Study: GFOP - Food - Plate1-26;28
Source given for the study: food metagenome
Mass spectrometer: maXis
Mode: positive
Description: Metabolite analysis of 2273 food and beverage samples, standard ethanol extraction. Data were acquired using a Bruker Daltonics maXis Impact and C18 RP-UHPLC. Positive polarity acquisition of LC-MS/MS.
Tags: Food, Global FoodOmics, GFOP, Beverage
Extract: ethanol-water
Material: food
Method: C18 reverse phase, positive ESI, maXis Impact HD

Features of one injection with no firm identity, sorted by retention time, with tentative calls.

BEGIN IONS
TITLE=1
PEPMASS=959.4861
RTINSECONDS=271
141.0168 25
145.0484 8
149.1328 8 C11H17+
159.0296 12 C6H7O5+
163.0636 9
187.1482 8 C14H19+
203.1824 7
233.1539 7 C15H21O2+
247.1673 9
395.2946 9 C27H39O2+
407.3287 10
413.3073 11
425.3412 11 C29H45O2+
435.3253 25 C30H43O2+
436.3300 11
441.3330 13
453.3365 100 C30H45O3+
454.3408 35
455.3363 9 C26H47O6+
471.3471 58 C30H47O4+
472.3523 18
629.3694 11 C36H53O9+
END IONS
Tentatively CC1(C)CCC2(C(=O)OC3OC(CO)C(O)C(O)C3O)CCC3(C)C(=CCC4C5(C)CC(O)C(OC6OC(C(=O)O)C(O)C(OC7OCC(O)C(O)C7O)C6O)C(C)(CO)C5CCC43C)C2C1 or a related isomer (C47H74O20, [M+H]+). Estimated probability 0.52.
Ranked candidates for C47H74O20 [M+H]+: CC1(C)CCC2(C(=O)OC3OC(CO)C(O)C(O)C3O)CCC3(C)C(=CCC4C5(C)CC(O)C(OC6OC(C(=O)O)C(O)C(OC7OCC(O)C(O)C7O)C6O)C(C)(CO)C5CCC43C)C2C1: 0.10; other: 0.90

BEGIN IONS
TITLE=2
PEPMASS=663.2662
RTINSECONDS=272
177.0532 11 C8H7N3O2+•
309.1147 10
442.1745 24 C26H24N3O4+
443.1808 11
456.1494 9
460.1858 31 C26H26N3O5+
461.1935 11 C26H27N3O5+•
472.1506 48 C26H22N3O6+
473.1573 67 C26H23N3O6+•
474.1647 44 C26H24N3O6+
475.1675 21
476.1835 16 C28H28O7+•
492.1783 16 C28H28O8+•
504.1750 20 C27H26N3O7+
505.1839 100
506.1874 56
507.1872 15
523.1967 25 C29H31O9+
614.2332 10
622.0268 12
645.2489 22
663.2646 15 precursor
END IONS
Ion formula probably C34H39N4O10+. Estimated probability 0.50.

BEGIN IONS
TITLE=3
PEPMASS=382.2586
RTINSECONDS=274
163.1110 3 C11H15O+
177.0523 5
179.1340 4
192.1398 4
262.2128 3
266.1712 3
290.2122 64 C18H28NO2+ loss of C3H8O3
291.2139 6
292.2231 3
308.2224 14 C18H30NO3+ loss of C3H6O2
309.2314 3
382.2592 100 precursor
END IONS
C21H36NO5+; most likely C21H35NO5 as [M+H]+. No structure assigned. Estimated probability 0.87.

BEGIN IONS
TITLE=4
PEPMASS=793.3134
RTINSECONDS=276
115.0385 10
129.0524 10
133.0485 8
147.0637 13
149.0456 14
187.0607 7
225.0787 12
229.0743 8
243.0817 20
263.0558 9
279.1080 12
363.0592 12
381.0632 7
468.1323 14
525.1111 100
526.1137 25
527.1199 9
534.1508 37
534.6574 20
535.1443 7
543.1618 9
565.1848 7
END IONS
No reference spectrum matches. No formula scored well. Small ions: 149.0456 C6H5N4O+, 115.0385 C5H7O3+.

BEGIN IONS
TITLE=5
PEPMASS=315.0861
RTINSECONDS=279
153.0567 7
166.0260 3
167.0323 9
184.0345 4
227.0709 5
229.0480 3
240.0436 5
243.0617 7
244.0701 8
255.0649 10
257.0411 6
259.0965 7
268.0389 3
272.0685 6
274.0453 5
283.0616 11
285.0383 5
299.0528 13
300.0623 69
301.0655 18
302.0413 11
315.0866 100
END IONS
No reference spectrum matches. No formula scored well. Neutral losses: C2H4O2 to 255.0649.

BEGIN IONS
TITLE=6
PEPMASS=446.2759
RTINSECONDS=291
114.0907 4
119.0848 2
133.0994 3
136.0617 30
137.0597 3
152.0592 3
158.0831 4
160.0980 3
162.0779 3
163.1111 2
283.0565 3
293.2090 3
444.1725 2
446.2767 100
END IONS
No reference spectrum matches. No formula scored well. Small ions: 137.0597 C8H9O2+, 136.0617 C5H6N5+. Commonly read as 136.0617 (protonated adenine), though other structures fit.

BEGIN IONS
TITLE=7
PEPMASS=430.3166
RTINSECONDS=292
116.0717 10
118.0859 100 C5H12NO2+
119.0887 11
121.0976 2
147.0811 2
297.1679 4
428.2660 3
430.3129 4 precursor
END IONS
Ion formula probably C23H44NO6+. This scan alone may not settle the call. Estimated probability 0.78.

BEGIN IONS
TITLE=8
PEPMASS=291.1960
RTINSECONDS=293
79.0537 6 C6H7+
81.0708 5 C6H9+
91.0533 15 C7H7+
93.0700 9 C7H9+
95.0847 6 C7H11+
105.0728 7
109.0645 6 C7H9O+
119.0490 22 C8H7O+
119.0865 9
131.0862 6 C10H11+
133.1004 7 C10H13+
135.0816 7
143.0841 7
145.1038 5
147.0443 100 C9H7O2+
147.0790 7
147.1153 5
148.0480 7
149.0993 8
157.0993 7
159.1166 5 C12H15+
203.1411 5
END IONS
Ion formula probably C18H27O3+. Estimated probability 0.76.

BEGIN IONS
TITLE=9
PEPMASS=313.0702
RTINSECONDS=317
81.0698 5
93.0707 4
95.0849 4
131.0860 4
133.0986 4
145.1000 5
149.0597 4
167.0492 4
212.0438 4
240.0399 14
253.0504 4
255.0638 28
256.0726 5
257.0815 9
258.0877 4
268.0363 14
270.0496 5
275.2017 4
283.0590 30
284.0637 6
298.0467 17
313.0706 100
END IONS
C17H13O6+; most likely C17H12O6 as [M+H]+. No structure assigned.

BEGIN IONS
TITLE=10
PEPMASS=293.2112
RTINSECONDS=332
79.0558 15
81.0704 12 C6H9+
91.0550 28 C7H7+
93.0696 14 C7H9+
95.0875 9
105.0695 38 C8H9+
107.0854 100 C8H11+
109.0660 9
111.0790 11
119.0845 12
123.0827 14
131.0863 23 C10H11+
133.0640 12 C9H9O+
133.1001 18
145.1002 23 C11H13+
147.1160 27 C11H15+
149.0944 17
151.0754 42 C9H11O2+
189.1263 14 C13H17O+
191.1422 11 C13H19O+
207.1385 18 C13H19O2+ loss of C5H10O
275.1990 24
END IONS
C18H29O3+; most likely C18H28O3 as [M+H]+. No structure assigned. Estimated probability 0.71.

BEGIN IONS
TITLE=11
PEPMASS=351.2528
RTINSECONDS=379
81.0691 15 C6H9+
91.0544 38 C7H7+
93.0699 45 C7H9+
95.0851 14 C7H11+
105.0696 64 C8H9+
107.0847 35 C8H11+
117.0706 15 C9H9+
119.0852 69 C9H11+
121.1007 54 C9H13+
131.0857 23 C10H11+
133.1012 74 C10H13+
135.1165 32 C10H15+
145.1011 45 C11H13+
147.1153 57
149.1316 32 C11H17+
159.1167 29 C12H15+
161.1311 22
185.1303 19
241.1950 19 C18H25+
259.1241 16
259.2053 100 C18H27O+ loss of C3H8O3
260.2119 15
END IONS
C21H35O4+; most likely C21H34O4 as [M+H]+. No structure assigned. Estimated probability 0.92.

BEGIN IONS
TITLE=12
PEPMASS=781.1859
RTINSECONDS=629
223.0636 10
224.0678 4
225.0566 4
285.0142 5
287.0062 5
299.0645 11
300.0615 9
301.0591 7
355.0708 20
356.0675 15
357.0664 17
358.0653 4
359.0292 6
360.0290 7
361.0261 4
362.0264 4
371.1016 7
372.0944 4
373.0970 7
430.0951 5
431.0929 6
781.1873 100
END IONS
Likely siloxane background ion. This scan alone may not settle the call. Estimated probability 0.93.
